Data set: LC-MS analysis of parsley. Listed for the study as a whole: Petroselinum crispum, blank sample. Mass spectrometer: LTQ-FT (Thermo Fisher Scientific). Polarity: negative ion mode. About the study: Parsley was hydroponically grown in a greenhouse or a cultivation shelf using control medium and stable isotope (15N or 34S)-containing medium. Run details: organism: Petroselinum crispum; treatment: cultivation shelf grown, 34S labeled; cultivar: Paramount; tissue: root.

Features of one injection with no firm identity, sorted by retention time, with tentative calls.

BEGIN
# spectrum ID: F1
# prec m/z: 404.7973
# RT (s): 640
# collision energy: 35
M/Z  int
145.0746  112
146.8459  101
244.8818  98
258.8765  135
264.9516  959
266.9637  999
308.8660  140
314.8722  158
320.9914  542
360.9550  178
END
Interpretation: Reads as inorganic or metal-containing ion. Confidence 0.65.

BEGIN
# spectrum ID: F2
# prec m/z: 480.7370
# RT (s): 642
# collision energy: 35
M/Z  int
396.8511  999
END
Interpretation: Reads as inorganic or metal-containing ion. Confidence 0.65. The spectrum may be mixed.

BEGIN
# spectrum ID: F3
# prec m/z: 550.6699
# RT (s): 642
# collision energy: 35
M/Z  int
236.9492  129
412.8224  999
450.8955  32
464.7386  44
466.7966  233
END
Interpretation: Reads as inorganic or metal-containing ion. Confidence 0.65.

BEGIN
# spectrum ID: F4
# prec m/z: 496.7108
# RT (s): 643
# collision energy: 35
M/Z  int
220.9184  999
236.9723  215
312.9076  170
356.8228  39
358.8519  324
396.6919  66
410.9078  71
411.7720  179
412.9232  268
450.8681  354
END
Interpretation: Reads as inorganic or metal-containing ion. Confidence 0.65.

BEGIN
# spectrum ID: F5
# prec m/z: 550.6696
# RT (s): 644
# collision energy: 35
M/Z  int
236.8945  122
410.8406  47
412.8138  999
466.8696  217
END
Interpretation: Reads as inorganic or metal-containing ion. Confidence 0.80.

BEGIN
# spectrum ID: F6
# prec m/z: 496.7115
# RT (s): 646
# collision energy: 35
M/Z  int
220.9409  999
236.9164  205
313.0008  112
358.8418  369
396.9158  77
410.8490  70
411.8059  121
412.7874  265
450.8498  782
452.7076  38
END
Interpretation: Reads as inorganic or metal-containing ion. Confidence 0.65.

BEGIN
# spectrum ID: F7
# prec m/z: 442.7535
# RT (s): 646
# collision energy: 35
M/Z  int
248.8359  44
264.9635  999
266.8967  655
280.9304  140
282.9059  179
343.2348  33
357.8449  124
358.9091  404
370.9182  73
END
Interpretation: Reads as inorganic or metal-containing ion. Confidence 0.65.

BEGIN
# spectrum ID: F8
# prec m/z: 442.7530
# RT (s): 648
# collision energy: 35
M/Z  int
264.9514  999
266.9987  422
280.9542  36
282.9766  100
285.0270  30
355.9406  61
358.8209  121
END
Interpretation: Reads as inorganic or metal-containing ion. Confidence 0.65.

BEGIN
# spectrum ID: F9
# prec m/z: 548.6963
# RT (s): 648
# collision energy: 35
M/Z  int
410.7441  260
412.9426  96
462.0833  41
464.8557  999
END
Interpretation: Reads as inorganic or metal-containing ion. Confidence 0.65.

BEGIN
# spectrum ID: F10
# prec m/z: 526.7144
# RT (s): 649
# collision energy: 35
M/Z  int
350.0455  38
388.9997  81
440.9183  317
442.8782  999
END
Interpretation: Reads as inorganic or metal-containing ion. Confidence 0.65.

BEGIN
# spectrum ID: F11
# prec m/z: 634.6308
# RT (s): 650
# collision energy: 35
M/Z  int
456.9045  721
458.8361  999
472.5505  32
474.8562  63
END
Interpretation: Reads as inorganic or metal-containing ion. Confidence 0.65.

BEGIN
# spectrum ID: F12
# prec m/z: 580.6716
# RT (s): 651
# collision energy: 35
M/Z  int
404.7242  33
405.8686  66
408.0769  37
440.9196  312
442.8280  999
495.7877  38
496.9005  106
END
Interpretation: Reads as inorganic or metal-containing ion. Confidence 0.65.

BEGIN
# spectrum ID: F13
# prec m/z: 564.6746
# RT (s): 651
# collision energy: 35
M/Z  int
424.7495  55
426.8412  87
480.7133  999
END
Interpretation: Reads as inorganic or metal-containing ion. Confidence 0.65.

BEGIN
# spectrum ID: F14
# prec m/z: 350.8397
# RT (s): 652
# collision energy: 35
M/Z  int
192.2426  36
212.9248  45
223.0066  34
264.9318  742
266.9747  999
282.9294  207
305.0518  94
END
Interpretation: Reads as inorganic or metal-containing ion. Confidence 0.65.

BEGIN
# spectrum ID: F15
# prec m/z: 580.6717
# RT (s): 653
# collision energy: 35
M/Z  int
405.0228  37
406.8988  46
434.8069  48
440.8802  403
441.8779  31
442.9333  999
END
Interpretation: Reads as inorganic or metal-containing ion. Confidence 0.65.
